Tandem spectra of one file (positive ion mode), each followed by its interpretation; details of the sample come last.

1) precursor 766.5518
124.999 ... 3%; 146.979 ... 13%; 167.978 ... 3%; 184.072 ... 100%; 185.079 ... 6%; 542.487 ... 4%; 584.457 ... 3%; 625.520 ... 7% [C34H74O7P+ loss of C6H7NO3]; 725.460 ... 3%; 725.543 ... 9%; 726.553 ... 6%; 730.533 ... 5% [C40H77NO8P+ loss of 2 H2O]; 752.511 ... 3%; 753.515 ... 3%; 762.589 ... 5%; 763.581 ... 5%; 764.552 ... 10%; 766.560 ... 14% [precursor]
Interpretation: Likely formula C40H80NO10P ([M+H]+, ion C40H81NO10P+). This scan alone may not settle the call. RT 935 s.

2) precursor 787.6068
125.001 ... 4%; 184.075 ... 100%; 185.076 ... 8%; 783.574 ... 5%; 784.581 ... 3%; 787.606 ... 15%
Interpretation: Tentative composition C44H85NO8P+. What was isolated is the M+1 isotope of that ion. RT 972 s.

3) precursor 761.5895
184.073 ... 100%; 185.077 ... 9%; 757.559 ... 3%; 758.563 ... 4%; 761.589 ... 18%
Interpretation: A weak lead: PC 34:1, C42H82NO8P, [M+H]+. What was isolated is the M+1 isotope of that ion. RT 917 s.

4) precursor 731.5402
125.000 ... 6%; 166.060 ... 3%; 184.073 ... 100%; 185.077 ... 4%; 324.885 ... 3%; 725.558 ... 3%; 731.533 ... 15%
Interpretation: Likely the lipid PC 32:2 (C40H76NO8P, [M+H]+). What was isolated is the M+1 isotope of that ion. RT 915 s.

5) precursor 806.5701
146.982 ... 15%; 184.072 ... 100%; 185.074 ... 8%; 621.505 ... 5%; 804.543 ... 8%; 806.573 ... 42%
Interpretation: Likely the lipid PC 38:6 (C46H80NO8P, [M+H]+). RT 910 s.

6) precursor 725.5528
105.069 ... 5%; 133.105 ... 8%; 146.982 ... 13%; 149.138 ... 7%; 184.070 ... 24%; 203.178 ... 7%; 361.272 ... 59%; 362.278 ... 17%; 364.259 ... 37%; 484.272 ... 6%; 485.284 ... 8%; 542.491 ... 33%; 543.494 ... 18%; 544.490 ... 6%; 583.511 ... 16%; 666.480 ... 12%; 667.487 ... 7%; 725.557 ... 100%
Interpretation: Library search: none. No formula scored well. Precursor loses C3H9N to 666.480. RT 940 s.

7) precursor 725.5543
146.982 ... 100%; 184.073 ... 90%; 211.203 ... 8%; 361.271 ... 30%; 364.262 ... 13%; 523.475 ... 28%; 524.479 ... 11%; 542.494 ... 22% [C36H64NO2+ loss of C5H14NO4P]; 545.458 ... 17%; 583.512 ... 9%; 584.500 ... 9%; 585.523 ... 41%; 586.528 ... 13%; 669.453 ... 16%; 706.528 ... 8%; 725.555 ... 40% [precursor]
Interpretation: Tentative composition C41H78N2O6P+. This scan alone may not settle the call. RT 973 s.

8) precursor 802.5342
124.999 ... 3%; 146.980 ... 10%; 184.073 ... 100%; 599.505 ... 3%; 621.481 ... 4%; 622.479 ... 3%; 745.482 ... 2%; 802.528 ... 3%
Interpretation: Likely the lipid PC 38:8 (C46H76NO8P, [M+H]+). RT 921 s.

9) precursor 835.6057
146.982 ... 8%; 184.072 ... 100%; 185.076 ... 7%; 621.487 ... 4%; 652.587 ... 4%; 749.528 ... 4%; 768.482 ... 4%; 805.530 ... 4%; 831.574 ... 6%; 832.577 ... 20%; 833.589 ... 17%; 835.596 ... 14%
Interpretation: Likely the lipid PC 40:6 (C48H84NO8P, [M+H]+). What was isolated is the M+1 isotope of that ion. RT 940 s.

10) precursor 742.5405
109.106 ... 4%; 146.981 ... 24%; 184.073 ... 100%; 185.075 ... 6%; 545.454 ... 4% [C35H61O4+ loss of C6H16NO4P]; 549.497 ... 8%; 571.465 ... 9%; 601.523 ... 10% [C39H69O4+ loss of C2H8NO4P]; 602.533 ... 8%; 669.435 ... 4%; 695.451 ... 5%; 725.556 ... 5%; 728.525 ... 13% [C40H75NO8P+ loss of CH2]; 729.535 ... 12%; 730.526 ... 4%; 732.558 ... 26%; 733.561 ... 12%; 734.559 ... 9%
Interpretation: Tentative composition C41H77NO8P+. RT 967 s.

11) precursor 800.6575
120.962 ... 6%; 124.996 ... 5%; 146.980 ... 47%; 184.071 ... 100%; 185.074 ... 9%; 313.272 ... 21% [C19H37O3+]; 314.278 ... 5%; 599.497 ... 15%; 621.482 ... 47% [C34H70O7P+ loss of C12H21N]; 622.487 ... 17%; 745.475 ... 21%; 746.477 ... 6%; 782.553 ... 6%; 796.615 ... 18%; 797.623 ... 15%; 798.500 ... 6%; 798.556 ... 7%; 798.625 ... 7%
Interpretation: Likely the lipid PC O-38:2 (C46H90NO7P, [M+H]+). This scan alone may not settle the call. RT 951 s.

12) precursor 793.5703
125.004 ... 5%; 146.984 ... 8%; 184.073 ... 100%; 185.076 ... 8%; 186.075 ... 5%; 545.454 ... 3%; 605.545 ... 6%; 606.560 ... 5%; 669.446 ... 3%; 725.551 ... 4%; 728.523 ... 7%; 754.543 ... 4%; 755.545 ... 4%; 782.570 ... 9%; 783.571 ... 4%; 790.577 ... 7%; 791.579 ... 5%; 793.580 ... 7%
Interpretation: Tentative composition C42H83NO10P+. What was isolated is the M+1 isotope of that ion. RT 962 s.

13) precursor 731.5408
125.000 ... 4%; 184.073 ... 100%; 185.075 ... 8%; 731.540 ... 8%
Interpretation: Tentative composition C40H77NO8P+. What was isolated is the M+1 isotope of that ion. RT 947 s.

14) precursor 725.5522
119.088 ... 10%; 146.981 ... 100%; 184.073 ... 92%; 211.208 ... 10% [C14H27O+]; 239.238 ... 14% [C16H31O+]; 361.274 ... 28%; 364.262 ... 18%; 523.471 ... 22%; 524.476 ... 12%; 542.496 ... 21% [C36H64NO2+ loss of C5H14NO4P]; 543.498 ... 19%; 545.454 ... 14%; 583.509 ... 11%; 585.530 ... 40%; 586.524 ... 24%; 669.451 ... 12%; 670.444 ... 15%; 725.556 ... 67% [precursor]
Interpretation: Tentative composition C41H78N2O6P+. This scan alone may not settle the call. RT 971 s.

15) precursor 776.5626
146.982 ... 17%; 184.072 ... 100%; 185.074 ... 10%; 361.272 ... 5% [C23H37O3+]; 387.287 ... 9% [C25H39O3+]; 390.277 ... 9%; 391.276 ... 8%; 416.292 ... 6%; 549.485 ... 6% [C35H65O4+]; 571.465 ... 12%; 695.448 ... 7%; 728.515 ... 9%; 729.518 ... 10% [C44H74O6P+ loss of CH5NO]; 754.529 ... 11%; 755.555 ... 5%; 772.552 ... 10%; 774.643 ... 10%; 776.569 ... 12%
Interpretation: Tentative composition C45H79NO7P+. This scan alone may not settle the call. RT 963 s.

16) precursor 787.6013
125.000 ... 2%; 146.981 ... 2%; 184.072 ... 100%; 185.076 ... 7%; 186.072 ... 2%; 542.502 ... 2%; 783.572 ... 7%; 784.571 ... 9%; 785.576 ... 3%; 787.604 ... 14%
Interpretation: The ion is C44H85NO8P+. Class: Glycerophospholipids. What was isolated is the M+1 isotope of that ion. RT 913 s.

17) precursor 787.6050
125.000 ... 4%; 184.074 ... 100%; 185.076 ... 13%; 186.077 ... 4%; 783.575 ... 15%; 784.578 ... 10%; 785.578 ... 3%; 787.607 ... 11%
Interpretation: Tentative composition C44H85NO8P+. Class: Glycerophospholipids. What was isolated is the M+1 isotope of that ion. RT 940 s.

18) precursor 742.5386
121.101 ... 6% [C9H13+]; 146.982 ... 18%; 184.072 ... 100%; 185.075 ... 17%; 239.236 ... 6% [C16H31O+]; 523.472 ... 8% [C33H63O4+]; 545.449 ... 9%; 550.501 ... 7%; 571.469 ... 8% [C37H63O4+ loss of C4H14NO4P]; 601.522 ... 37% [C39H69O4+ loss of C2H8NO4P]; 602.528 ... 17%; 603.505 ... 6%; 728.522 ... 21% [C40H75NO8P+ loss of CH2]; 729.531 ... 16%; 731.567 ... 6%; 732.552 ... 25%; 733.551 ... 9%; 742.531 ... 13% [precursor]
Interpretation: Tentative composition C41H77NO8P+. RT 963 s.

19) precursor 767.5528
146.981 ... 7%; 167.976 ... 6%; 184.073 ... 100%; 185.070 ... 5%; 542.493 ... 7% [C36H64NO2+]; 625.512 ... 11%; 666.492 ... 10%; 703.586 ... 4%; 725.553 ... 9%; 726.557 ... 6%; 756.548 ... 9%; 760.609 ... 4%; 763.574 ... 4%; 764.557 ... 27%; 765.563 ... 13%; 767.543 ... 8%
Interpretation: A weak lead: PS 33:0, C39H76NO10P, [M+NH4]+. RT 919 s.

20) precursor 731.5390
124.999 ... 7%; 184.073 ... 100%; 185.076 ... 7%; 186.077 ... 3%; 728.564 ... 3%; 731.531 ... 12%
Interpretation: Likely the lipid PC 32:2 (C40H76NO8P, [M+H]+). What was isolated is the M+1 isotope of that ion. RT 856 s.

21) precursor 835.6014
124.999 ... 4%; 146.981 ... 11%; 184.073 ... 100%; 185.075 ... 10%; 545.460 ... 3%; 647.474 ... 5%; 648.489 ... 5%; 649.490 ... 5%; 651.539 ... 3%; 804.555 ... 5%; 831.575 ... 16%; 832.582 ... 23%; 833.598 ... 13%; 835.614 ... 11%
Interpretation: Likely the lipid PC 40:6 (C48H84NO8P, [M+H]+). What was isolated is the M+1 isotope of that ion. RT 954 s.

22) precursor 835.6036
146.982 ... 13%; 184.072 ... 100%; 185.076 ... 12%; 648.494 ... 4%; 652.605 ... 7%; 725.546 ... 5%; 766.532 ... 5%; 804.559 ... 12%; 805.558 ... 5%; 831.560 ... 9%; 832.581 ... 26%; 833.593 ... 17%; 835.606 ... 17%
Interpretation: Likely the lipid PC 40:6 (C48H84NO8P, [M+H]+). What was isolated is the M+1 isotope of that ion. RT 941 s.

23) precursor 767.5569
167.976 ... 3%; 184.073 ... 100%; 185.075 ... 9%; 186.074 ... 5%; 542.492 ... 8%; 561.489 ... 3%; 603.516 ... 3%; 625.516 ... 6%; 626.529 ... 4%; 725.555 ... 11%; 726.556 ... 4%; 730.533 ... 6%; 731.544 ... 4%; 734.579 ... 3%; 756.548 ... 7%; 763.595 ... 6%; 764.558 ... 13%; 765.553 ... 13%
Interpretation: A weak lead: PC 32:0;O2, C40H80NO10P, [M+H]+. What was isolated is the M+1 isotope of that ion. RT 934 s.

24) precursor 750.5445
123.114 ... 12%; 146.981 ... 100%; 184.073 ... 83%; 185.076 ... 13%; 237.217 ... 11%; 361.275 ... 23% [C23H37O3+]; 387.283 ... 13%; 388.293 ... 12% [C21H43NO3P+]; 390.277 ... 18%; 549.486 ... 38% [C35H65O4+]; 571.465 ... 58%; 609.519 ... 13%; 610.540 ... 11%; 611.538 ... 12%; 695.461 ... 25%; 748.529 ... 24%; 748.585 ... 29%; 750.548 ... 41% [precursor]
Interpretation: Tentative composition C43H77NO7P+. This scan alone may not settle the call. RT 974 s.

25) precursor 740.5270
184.072 ... 100%; 306.277 ... 6% [C20H36NO+]; 599.512 ... 7%; 600.509 ... 5% [C35H71NO4P+ loss of C6H4O4]; 601.520 ... 18% [C39H69O4+ loss of C2H6NO4P]; 602.515 ... 5% [C38H68NO4+ loss of C3H7O4P]; 725.549 ... 8%; 738.510 ... 4%
Interpretation: Tentative composition C41H75NO8P+. This scan alone may not settle the call. RT 942 s.

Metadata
Sample origin: Homo sapiens
Acquired on: maXis
Sample: extract: ethyl acetate:methanol:water 2:2:1; clinical group: cystic fibrosis; material: lung tissue
Dataset: Cystic Fibrosis Human lung tissue
Accession: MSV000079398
